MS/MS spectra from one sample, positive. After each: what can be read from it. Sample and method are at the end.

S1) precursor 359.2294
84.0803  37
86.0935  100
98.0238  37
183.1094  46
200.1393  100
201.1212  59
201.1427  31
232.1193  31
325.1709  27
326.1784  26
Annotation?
Composition C16H31N4O5+; not identified further. This scan alone may not settle the call. It comes off at 150 s.

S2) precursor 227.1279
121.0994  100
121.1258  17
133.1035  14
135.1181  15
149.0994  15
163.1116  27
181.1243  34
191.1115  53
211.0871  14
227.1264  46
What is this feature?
Likely formula C12H18O4 ([M+H]+, ion C12H19O4+). Some main peaks are unassigned, so the spectrum may be mixed. It comes off at 151 s.

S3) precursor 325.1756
124.0756  8 = C7H10NO+
126.0910  6 = C7H12NO+
136.0748  18 = C8H10NO+
164.0707  57 = C9H10NO2+
165.0732  6
182.0809  100 = C9H12NO3+
183.0841  15
323.1962  8
What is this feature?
Likely formula C16H24N2O5 ([M+H]+, ion C16H25N2O5+). This scan alone may not settle the call. (p = 0.73). It comes off at 152 s.

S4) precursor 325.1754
86.0951  6
124.0736  7
126.0907  4 = C7H12NO+
136.0753  18 = C8H10NO+
164.0707  58 = C9H10NO2+
165.0730  5
182.0812  100 = C9H12NO3+
183.0840  12
325.1759  3 = precursor
Best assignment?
Likely formula C16H24N2O5 ([M+H]+, ion C16H25N2O5+). This scan alone may not settle the call. (p = 0.73). It comes off at 153 s.

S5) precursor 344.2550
86.0965  100 = C5H12N+
128.0783  18
139.0391  13 = C7H7O3+
185.1669  72
186.1660  19
199.1803  22 = C11H23N2O+
213.1632  61 = C16H21+
231.1744  32 = C16H23O+
245.1860  14 = C12H25N2O3+
342.2400  13
Identity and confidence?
Ion formula probably C17H34N3O4+. This scan alone may not settle the call. (p = 0.85). It comes off at 153 s.
Possible structures for C17H33N3O4 [M+H]+ (probability): Val-Ile-Ile, CCC(C)C(NC(=O)C(NC(=O)C(N)C(C)C)C(C)CC)C(=O)O: 0.18 | Ile-Val-Leu, CCC(C)C(N)C(=O)NC(C(=O)NC(CC(C)C)C(=O)O)C(C)C: 0.04 | Leu-Val-Ile, CCC(C)C(NC(=O)C(NC(=O)C(N)CC(C)C)C(C)C)C(=O)O: 0.04 | Val-Ile-Leu, CCC(C)C(NC(=O)C(N)C(C)C)C(=O)NC(CC(C)C)C(=O)O: 0.03 | none of these: 0.71

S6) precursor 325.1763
86.0963  5 = C5H12N+
126.0910  32 = C7H12NO+
136.0750  11 = C8H10NO+
164.0708  39 = C9H10NO2+
165.0724  6
182.0814  100 = C9H12NO3+
183.0864  9
200.0917  7 = C9H14NO4+
323.1933  5
325.1764  8 = precursor
What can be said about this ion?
Likely formula C16H24N2O5 ([M+H]+, ion C16H25N2O5+). This scan alone may not settle the call. (p = 0.71). It comes off at 153 s.

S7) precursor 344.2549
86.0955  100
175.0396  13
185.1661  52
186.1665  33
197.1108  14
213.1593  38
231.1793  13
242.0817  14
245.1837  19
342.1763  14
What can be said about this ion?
Ion formula probably C17H34N3O4+. This scan alone may not settle the call. It comes off at 154 s.

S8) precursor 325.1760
126.0895  6
136.0747  29 = C8H10NO+
164.0699  77 = C9H10NO2+
165.0719  8
182.0814  100 = C9H12NO3+
183.0841  11
Identity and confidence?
Ion formula probably C16H25N2O5+. This scan alone may not settle the call. (p = 0.70). It comes off at 158 s.

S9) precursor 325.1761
126.0909  5 = C7H12NO+
136.0740  16
164.0703  68 = C9H10NO2+
165.0735  8
182.0813  100 = C9H12NO3+
183.0833  11
295.0974  3
325.1766  5 = precursor
Annotation?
Ion formula probably C16H25N2O5+. This scan alone may not settle the call. (p = 0.70). It comes off at 159 s.

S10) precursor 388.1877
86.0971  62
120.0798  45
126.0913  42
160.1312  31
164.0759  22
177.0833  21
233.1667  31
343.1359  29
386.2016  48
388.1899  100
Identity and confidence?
Small ions: 120.0798 C8H10N+, 86.0971 C5H12N+. It comes off at 163 s.

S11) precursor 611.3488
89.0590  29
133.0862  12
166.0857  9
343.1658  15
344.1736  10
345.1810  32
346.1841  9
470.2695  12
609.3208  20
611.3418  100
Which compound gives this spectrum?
Small ions: 133.0862 C6H13O3+, 89.0590 C4H9O2+. It comes off at 164 s.

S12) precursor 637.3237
211.1225  5 = C14H15N2+
269.1288  7 = C16H17N2O2+
271.1440  6 = C16H19N2O2+
285.1594  7 = C17H21N2O2+
343.1655  34 = C19H23N2O4+
344.1736  44 = C22H22N3O+
345.1765  9
469.2576  8
512.2410  5
637.3240  100 = precursor
Which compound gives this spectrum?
Ion formula probably C34H45N4O8+. This ion alone may not settle the call. (p = 0.69). It comes off at 165 s.

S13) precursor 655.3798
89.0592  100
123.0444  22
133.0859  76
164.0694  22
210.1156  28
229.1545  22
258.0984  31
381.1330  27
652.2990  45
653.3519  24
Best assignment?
Small ions: 133.0859 C6H13O3+, 123.0444 C7H7O2+, 89.0592 C4H9O2+. It comes off at 166 s.

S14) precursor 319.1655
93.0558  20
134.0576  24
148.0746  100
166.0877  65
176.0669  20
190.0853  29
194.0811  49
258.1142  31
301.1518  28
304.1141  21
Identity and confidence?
Likely formula C17H22N2O4 ([M+H]+, ion C17H23N2O4+). It comes off at 168 s.

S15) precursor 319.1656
106.0629  19
134.0596  28 = C8H8NO+
136.0761  23 = C8H10NO+
148.0748  99 = C9H10NO+
150.0942  28
166.0851  100 = C9H12NO2+
168.1040  33
194.0819  96 = C10H12NO3+
273.1594  22 = C16H21N2O2+
304.1205  20
Annotation?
Likely formula C17H22N2O4 ([M+H]+, ion C17H23N2O4+). (p = 0.79). It comes off at 169 s.

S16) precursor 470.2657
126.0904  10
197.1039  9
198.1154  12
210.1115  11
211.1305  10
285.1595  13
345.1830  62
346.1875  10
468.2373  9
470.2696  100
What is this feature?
Unknown. It comes off at 169 s.

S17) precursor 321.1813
108.0797  61 = C7H10N+
126.0910  36 = C7H12NO+
136.0753  75 = C8H10NO+
150.0920  82 = C9H12NO+
168.1015  100 = C9H14NO2+
178.0853  50 = C10H12NO2+
196.0961  57 = C10H14NO3+
275.1755  29 = C16H23N2O2+
293.1854  24 = C16H25N2O3+
303.1699  37 = C17H23N2O3+
What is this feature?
Likely formula C17H24N2O4 ([M+H]+, ion C17H25N2O4+). This scan alone may not settle the call. (p = 0.81). It comes off at 170 s.

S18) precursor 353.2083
122.0597  5 = C7H8NO+
124.0754  4 = C7H10NO+
126.0909  8 = C7H12NO+
136.0756  78 = C8H10NO+
137.0779  4
164.0700  100 = C9H10NO2+
165.0717  8
182.0803  89 = C9H12NO3+
183.0844  18
289.1548  4 = C16H21N2O3+
Annotation?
Ion formula probably C18H29N2O5+. (p = 0.71). It comes off at 171 s.

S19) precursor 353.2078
126.0907  9 = C7H12NO+
136.0749  61 = C8H10NO+
137.0797  6
164.0705  100 = C9H10NO2+
165.0733  9
182.0810  72 = C9H12NO3+
183.0862  6
What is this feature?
Ion formula probably C18H29N2O5+. (p = 0.71). It comes off at 171 s.

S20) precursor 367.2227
110.0585  6
127.1082  8
138.0912  12 = C8H12NO+
164.0717  5
166.0856  6 = C9H12NO2+
184.1332  100 = C10H18NO2+
185.1350  14
196.0972  8 = C10H14NO3+
224.1377  6
367.2260  18 = precursor
Annotation?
Ion formula probably C19H31N2O5+. (p = 0.61). It comes off at 171 s.

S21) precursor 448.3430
128.0682  9
161.1294  9
246.1504  5
255.2101  7 = C19H27+
324.1482  9
430.3332  100 = C27H44NO3+
430.3886  7
431.3335  21
432.3414  7
448.3427  15 = precursor
Best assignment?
Ion formula probably C27H46NO4+. (p = 0.82). It comes off at 172 s.

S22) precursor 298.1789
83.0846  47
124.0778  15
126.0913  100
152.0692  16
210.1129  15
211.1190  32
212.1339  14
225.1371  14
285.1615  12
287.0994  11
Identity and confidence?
Ion formula probably C19H24NO2+. This scan alone may not settle the call. It comes off at 173 s.

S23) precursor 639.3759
211.1230  21 = C14H15N2+
285.1604  32 = C17H21N2O2+
301.1546  21 = C17H21N2O3+
343.1653  32 = C19H23N2O4+
344.1732  83 = C22H22N3O+
345.1779  20
468.2505  93 = C26H34N3O5+
469.2511  31
593.3347  100 = C33H45N4O6+
594.3394  32
Identity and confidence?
Likely formula C35H50N4O7 ([M+H]+, ion C35H51N4O7+). Class: Tetrapyrroles and derivatives. This scan alone may not settle the call. (p = 0.87). It comes off at 175 s.

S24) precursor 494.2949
126.1274  3
380.3008  3
396.3272  54 = C27H42NO+
397.3333  13
414.3363  100 = C27H44NO2+
415.3419  23
416.3335  4
474.3607  8
492.3700  4
494.2914  40 = precursor
What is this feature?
Likely formula C27H43NO5S ([M+H]+, ion C27H44NO5S+). (p = 0.78). It comes off at 175 s.

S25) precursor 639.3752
211.1225  10 = C14H15N2+
285.1573  12 = C17H21N2O2+
301.1543  12 = C17H21N2O3+
344.1719  25 = C19H24N2O4+•
468.2502  56 = C26H34N3O5+
469.2497  14
591.3134  15 = C33H43N4O6+
593.3321  100 = C33H45N4O6+
594.3369  31
639.3728  23 = precursor
What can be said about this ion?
Likely formula C35H50N4O7 ([M+H]+, ion C35H51N4O7+). (p = 0.75). It comes off at 177 s.

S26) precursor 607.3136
180.1017  47 = C10H14NO2+
287.1398  8 = C16H19N2O3+
301.1555  16 = C17H21N2O3+
303.1705  59 = C17H23N2O3+
304.1749  16
315.1328  26 = C17H19N2O4+
317.1497  100 = C17H21N2O4+
318.1545  18
482.2307  20 = C31H32NO4+
607.3154  11 = precursor
Which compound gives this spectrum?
Ion formula probably C33H43N4O7+. This scan alone may not settle the call. (p = 0.70). It comes off at 178 s.

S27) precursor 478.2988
380.3314  70 = C27H42N+
381.3364  21
382.3341  3
398.3415  23 = C27H44NO+
399.3441  6
458.3636  11
459.3678  3
478.2980  100 = precursor
Best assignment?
Ion formula probably C27H44NO4S+. Class: Steroids and steroid derivatives. (p = 0.63). It comes off at 180 s.

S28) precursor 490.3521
135.0792  43 = C9H11O+
161.1327  100 = C12H17+
255.2091  32 = C19H27+
273.2229  56
274.2256  21
412.3208  89 = C27H42NO2+
413.3239  20
443.3135  55 = C28H43O4+
444.3211  30 = C28H44O4+•
472.3435  25 = C29H46NO4+
Annotation?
Likely formula C29H47NO5 ([M+H]+, ion C29H48NO5+). (p = 0.90). It comes off at 182 s.
Possible structures for C29H47NO5 [M+H]+ (probability): CC(=O)OC1CC(CO)CNC12OC1CC3C4CCC5CC(O)CCC5(C)C4CCC3(C)C1C2C (in silico): 0.10 | none of these: 0.90

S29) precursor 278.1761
86.0953  11 = C5H12N+
87.0977  1
112.0749  2 = C6H10NO+
145.1109  1
150.0632  1
168.1382  3 = C10H18NO+
193.0852  2 = C11H13O3+
231.0977  1
260.1646  2 = C16H22NO2+
278.1748  100 = precursor
Annotation?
Likely formula C16H23NO3 ([M+H]+, ion C16H24NO3+). (p = 0.80). It comes off at 183 s.
Possible structures for C16H23NO3 [M+H]+ (probability): O=C(CCCCc1ccc(O)c(O)c1)N1CCCCC1: 0.32 | none of these: 0.68

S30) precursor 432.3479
84.0803  7 = C5H10N+
112.0755  9 = C6H10NO+
135.1176  5
149.0956  7 = C10H13O+
161.1301  14
414.2780  4
414.3373  100 = C27H44NO2+
415.3428  26
416.3413  6
430.1962  4
Which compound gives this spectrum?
Tentatively CC1CNC2C(C)C3C(CC4C5CCC6CC(O)CCC6(C)C5CCC43C)OC2(O)C1 or a related isomer (C27H45NO3, [M+H]+). Class: Steroids and steroid derivatives. (p = 0.50). It comes off at 183 s.
Possible structures for C27H45NO3 [M+H]+ (probability): CC1CNC2C(C)C3C(CC4C5CCC6CC(O)CCC6(C)C5CCC43C)OC2(O)C1: 0.35 | CC1CNC2(CC1O)OC1CC3C4CCC5CC(O)CCC5(C)C4CCC3(C)C1C2C: 0.06 | Peimine, CC1CCC2N(C1)CC1C3CC4C(CC(O)C5CC(O)CCC54C)C3CCC1C2(C)O: 0.03 | none of these: 0.56

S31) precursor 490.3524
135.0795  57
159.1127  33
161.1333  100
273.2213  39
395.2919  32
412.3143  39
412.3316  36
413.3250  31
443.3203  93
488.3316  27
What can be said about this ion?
Ion formula probably C29H48NO5+. Some main peaks are unassigned, so the spectrum may be mixed. It comes off at 183 s.

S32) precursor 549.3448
225.1386  10 = C15H17N2+
241.1694  5 = C16H21N2+
299.1755  38 = C18H23N2O2+
300.1826  23 = C18H24N2O2+•
301.1906  15 = C18H25N2O2+
424.2614  10 = C30H34NO+
425.2659  9 = C27H37O4+
426.2730  7 = C25H36N3O3+
547.3290  18
549.3441  100 = precursor
What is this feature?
Likely formula C32H44N4O4 ([M+H]+, ion C32H45N4O4+). This scan alone may not settle the call. (p = 0.73). It comes off at 183 s.

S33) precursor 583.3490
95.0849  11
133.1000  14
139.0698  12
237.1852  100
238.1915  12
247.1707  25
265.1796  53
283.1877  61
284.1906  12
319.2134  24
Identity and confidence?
Small ions: 95.0849 C7H11+. It comes off at 185 s.

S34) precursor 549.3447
225.1389  9 = C15H17N2+
226.1456  3
241.1692  3 = C16H21N2+
299.1755  32 = C18H23N2O2+
300.1828  35 = C18H24N2O2+•
301.1873  7
424.2607  5
425.2669  11 = C27H37O4+
547.3297  6
549.3433  100 = precursor
What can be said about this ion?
Likely formula C32H44N4O4 ([M+H]+, ion C32H45N4O4+). This scan alone may not settle the call. (p = 0.87). It comes off at 185 s.

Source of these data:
Sample origin: Homo sapiens
Mass spectrometer: maXis
Material: feces
Extract: methanol-water (1:1)
Method: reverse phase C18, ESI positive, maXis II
Clinical group: liver cirrhosis
Data set: twin study
Keywords: fecal, NAFLD, twins
Repository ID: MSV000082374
